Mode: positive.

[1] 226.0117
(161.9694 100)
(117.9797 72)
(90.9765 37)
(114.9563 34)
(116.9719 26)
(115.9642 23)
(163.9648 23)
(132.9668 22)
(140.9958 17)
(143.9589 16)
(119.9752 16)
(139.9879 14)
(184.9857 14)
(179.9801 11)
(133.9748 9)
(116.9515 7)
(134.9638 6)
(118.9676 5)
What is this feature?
Likely inorganic or metal-containing ion. (p = 0.80). It comes off at 5.8 min.

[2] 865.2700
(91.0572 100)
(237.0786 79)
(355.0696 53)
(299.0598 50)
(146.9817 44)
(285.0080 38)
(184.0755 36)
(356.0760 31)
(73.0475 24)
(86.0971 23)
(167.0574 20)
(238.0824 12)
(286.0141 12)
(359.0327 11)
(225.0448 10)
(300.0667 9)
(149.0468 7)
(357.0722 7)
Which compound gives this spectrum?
Likely siloxane background ion. (p = 0.95). It comes off at 5.8 min.

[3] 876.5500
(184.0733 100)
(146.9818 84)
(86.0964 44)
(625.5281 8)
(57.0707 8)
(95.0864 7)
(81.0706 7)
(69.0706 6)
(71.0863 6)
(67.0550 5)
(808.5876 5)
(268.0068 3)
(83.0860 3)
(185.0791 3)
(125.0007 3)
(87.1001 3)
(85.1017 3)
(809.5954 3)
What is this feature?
Formula: undetermined. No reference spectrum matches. It comes off at 5.8 min.

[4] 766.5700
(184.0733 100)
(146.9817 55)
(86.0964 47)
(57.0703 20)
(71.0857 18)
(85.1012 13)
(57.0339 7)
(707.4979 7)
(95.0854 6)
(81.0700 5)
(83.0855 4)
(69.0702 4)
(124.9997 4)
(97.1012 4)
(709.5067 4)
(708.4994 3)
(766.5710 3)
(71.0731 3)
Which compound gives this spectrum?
Best ion formula, uncertain: C44H81NO7P+. Likely class: Glycerophospholipids. (p = 0.79). It comes off at 5.8 min.

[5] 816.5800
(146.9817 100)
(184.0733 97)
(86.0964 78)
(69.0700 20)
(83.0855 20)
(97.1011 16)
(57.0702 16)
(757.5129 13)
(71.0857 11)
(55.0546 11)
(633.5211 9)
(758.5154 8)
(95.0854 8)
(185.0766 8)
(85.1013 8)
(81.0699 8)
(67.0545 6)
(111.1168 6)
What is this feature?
Formula: undetermined. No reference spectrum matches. It comes off at 5.9 min.

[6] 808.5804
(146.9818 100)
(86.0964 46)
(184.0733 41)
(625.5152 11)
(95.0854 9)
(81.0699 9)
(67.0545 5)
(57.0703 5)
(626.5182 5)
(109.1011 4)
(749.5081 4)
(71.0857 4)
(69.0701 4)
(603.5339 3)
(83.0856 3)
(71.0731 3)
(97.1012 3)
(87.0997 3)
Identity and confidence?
Fragment formulas: 146.9818 C2H5NaO4P+, 95.0854 C7H11+, 86.0964 C5H12N+. Likely formula C44H84NO8P ([M+Na]+, ion C44H84NNaO8P+). Likely class: Glycerophospholipids. (p = 0.74). It comes off at 5.9 min.

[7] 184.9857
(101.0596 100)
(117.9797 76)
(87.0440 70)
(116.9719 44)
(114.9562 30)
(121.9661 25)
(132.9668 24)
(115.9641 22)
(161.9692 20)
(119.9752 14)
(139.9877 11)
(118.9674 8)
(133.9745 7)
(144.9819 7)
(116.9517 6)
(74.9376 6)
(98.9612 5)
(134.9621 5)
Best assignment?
Likely inorganic or metal-containing ion. (p = 0.80). It comes off at 5.9 min.

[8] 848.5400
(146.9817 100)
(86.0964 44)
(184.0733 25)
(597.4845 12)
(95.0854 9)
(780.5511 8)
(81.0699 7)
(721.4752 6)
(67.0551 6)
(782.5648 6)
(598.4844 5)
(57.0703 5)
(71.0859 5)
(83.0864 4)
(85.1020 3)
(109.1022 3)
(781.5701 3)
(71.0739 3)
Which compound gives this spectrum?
Best ion formula, uncertain: C45H80NNaO10P+. This ion alone may not settle the call. (p = 0.86). It comes off at 5.9 min.

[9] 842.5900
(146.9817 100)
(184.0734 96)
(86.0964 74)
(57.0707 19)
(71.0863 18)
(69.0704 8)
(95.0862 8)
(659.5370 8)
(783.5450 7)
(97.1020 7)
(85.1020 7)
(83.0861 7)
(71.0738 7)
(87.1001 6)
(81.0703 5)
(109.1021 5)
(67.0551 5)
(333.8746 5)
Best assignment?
Best ion formula, uncertain: C46H85NO10P+. (p = 0.57). It comes off at 5.9 min.

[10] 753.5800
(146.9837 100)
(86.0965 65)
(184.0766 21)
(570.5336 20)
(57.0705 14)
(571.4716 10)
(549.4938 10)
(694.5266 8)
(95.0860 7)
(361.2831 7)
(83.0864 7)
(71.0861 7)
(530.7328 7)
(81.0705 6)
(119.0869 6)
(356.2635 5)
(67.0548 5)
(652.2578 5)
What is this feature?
Formula: undetermined. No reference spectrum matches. It comes off at 5.9 min.

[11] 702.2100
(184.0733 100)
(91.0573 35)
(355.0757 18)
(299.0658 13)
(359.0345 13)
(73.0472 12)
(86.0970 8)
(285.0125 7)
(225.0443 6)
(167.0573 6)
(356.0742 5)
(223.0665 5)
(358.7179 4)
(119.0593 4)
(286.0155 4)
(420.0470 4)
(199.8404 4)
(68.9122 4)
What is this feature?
Likely siloxane background ion. A better scan would help confirm this. (p = 0.93). It comes off at 5.9 min.

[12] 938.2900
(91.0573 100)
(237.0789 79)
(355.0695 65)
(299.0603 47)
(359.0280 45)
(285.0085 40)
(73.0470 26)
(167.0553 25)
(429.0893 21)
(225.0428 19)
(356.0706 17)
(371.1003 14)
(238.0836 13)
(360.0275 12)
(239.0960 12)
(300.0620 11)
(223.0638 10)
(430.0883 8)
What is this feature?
Likely siloxane background ion. (p = 0.95). It comes off at 5.9 min.

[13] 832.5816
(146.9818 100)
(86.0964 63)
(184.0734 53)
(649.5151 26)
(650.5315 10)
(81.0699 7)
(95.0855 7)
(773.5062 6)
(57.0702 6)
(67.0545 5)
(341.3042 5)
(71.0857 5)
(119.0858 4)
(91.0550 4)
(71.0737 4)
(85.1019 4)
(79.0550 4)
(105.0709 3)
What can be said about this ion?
Fragment formulas: 146.9818 C2H5NaO4P+, 95.0855 C7H11+, 86.0964 C5H12N+, 81.0699 C6H9+. Likely formula C46H84NO8P ([M+Na]+, ion C46H84NNaO8P+). Likely class: Glycerophospholipids. (p = 0.84). It comes off at 6.0 min.

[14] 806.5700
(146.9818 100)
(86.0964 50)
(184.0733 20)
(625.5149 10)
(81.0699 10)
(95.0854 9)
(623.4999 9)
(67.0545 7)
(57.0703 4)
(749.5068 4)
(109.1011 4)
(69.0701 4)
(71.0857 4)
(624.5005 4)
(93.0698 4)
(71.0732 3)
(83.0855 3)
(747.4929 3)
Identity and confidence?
Likely formula C44H82NO8P ([M+Na]+, ion C44H82NNaO8P+). Likely class: Glycerophospholipids. (p = 0.82). It comes off at 6.0 min.

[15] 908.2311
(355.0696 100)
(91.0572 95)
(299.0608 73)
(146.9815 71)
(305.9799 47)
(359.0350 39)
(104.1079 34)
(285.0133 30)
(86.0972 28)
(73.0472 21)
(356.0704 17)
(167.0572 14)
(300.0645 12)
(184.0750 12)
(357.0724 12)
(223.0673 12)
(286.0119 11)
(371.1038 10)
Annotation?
Formula: undetermined. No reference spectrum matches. It comes off at 6.0 min.

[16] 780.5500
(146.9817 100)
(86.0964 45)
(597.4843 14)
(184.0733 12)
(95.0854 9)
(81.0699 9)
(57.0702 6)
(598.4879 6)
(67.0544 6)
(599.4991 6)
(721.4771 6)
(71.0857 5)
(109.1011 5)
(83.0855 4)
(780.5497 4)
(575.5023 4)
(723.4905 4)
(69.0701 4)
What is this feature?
Likely formula C42H80NO8P ([M+Na]+, ion C42H80NNaO8P+). Likely class: Glycerophospholipids. (p = 0.82). It comes off at 6.0 min.

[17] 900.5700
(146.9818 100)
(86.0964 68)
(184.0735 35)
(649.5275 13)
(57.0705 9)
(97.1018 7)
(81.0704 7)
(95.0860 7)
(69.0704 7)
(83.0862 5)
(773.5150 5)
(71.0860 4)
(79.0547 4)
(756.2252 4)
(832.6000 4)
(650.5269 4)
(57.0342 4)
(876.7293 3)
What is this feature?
Best ion formula, uncertain: C49H84NNaO10P+. This ion alone may not settle the call. (p = 0.90). It comes off at 6.1 min.

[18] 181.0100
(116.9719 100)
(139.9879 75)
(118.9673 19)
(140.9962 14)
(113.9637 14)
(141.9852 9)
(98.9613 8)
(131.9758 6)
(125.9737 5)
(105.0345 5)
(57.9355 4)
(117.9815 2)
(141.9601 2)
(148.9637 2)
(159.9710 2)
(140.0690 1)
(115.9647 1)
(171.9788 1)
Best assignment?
Likely inorganic or metal-containing ion. A better scan would help confirm this. (p = 0.75). It comes off at 6.1 min.

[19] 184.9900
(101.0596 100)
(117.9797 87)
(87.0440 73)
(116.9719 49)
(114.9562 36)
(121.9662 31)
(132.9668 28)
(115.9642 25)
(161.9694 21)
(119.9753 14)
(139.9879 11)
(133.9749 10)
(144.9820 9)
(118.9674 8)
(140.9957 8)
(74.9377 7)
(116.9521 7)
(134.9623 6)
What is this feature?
Likely inorganic or metal-containing ion. (p = 0.80). It comes off at 6.1 min.

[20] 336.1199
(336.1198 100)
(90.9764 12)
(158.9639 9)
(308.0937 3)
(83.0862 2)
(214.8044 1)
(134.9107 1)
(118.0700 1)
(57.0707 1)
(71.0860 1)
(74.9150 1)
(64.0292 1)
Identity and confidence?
Composition C18H19NNaO4+; not identified further. This ion alone may not settle the call. It comes off at 6.1 min.

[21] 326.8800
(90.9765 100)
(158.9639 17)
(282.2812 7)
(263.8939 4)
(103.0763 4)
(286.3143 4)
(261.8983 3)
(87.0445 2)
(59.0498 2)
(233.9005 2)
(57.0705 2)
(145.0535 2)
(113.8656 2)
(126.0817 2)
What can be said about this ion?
Likely inorganic or metal-containing ion. (p = 0.80). It comes off at 6.1 min.

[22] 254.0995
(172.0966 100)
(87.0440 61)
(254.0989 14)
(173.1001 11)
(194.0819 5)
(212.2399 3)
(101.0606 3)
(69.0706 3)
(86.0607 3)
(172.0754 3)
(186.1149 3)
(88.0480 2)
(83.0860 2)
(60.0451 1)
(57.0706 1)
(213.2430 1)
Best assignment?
Tentatively 2-[acetyl(2-acetyloxyethyl)amino]ethyl acetate, CC(=O)OCCN(CCOC(C)=O)C(C)=O (C10H17NO5, [M+Na]+). Likely class: Carboxylic acids and derivatives. (p = 0.65). It comes off at 6.1 min.
Chance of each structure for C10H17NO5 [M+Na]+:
2-[acetyl(2-acetyloxyethyl)amino]ethyl acetate, CC(=O)OCCN(CCOC(C)=O)C(C)=O, p=0.65
not listed, p=0.35

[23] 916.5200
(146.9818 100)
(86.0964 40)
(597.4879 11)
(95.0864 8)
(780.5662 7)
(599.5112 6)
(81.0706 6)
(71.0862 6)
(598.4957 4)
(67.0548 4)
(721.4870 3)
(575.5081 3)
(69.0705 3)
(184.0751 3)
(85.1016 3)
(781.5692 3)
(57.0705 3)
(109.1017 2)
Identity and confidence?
Formula: undetermined. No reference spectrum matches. It comes off at 6.1 min.

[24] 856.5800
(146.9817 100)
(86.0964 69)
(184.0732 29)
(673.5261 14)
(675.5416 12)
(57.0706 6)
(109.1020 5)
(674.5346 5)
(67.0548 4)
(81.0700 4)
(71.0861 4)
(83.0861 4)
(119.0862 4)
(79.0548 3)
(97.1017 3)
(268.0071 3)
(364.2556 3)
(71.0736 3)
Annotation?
Likely the lipid PC 40:6 (C48H84NO8P, [M+Na]+). (p = 0.90). It comes off at 6.1 min.

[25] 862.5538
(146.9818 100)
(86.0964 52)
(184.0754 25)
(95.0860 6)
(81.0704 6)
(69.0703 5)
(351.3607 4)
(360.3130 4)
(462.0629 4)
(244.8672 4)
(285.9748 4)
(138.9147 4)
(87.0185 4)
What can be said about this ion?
Best ion formula, uncertain: C48H81NO10P+. Some main peaks are unassigned, so the spectrum may be mixed. It comes off at 6.1 min.

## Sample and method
MS platform: Q Exactive
Preparation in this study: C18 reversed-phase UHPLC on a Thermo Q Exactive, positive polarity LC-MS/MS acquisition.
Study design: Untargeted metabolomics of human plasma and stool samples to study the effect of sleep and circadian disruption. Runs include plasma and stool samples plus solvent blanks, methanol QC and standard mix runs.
Run type: standard
Method: C18 RP-UHPLC, positive mode, Q Exactive
Project: ONR HumanStudy
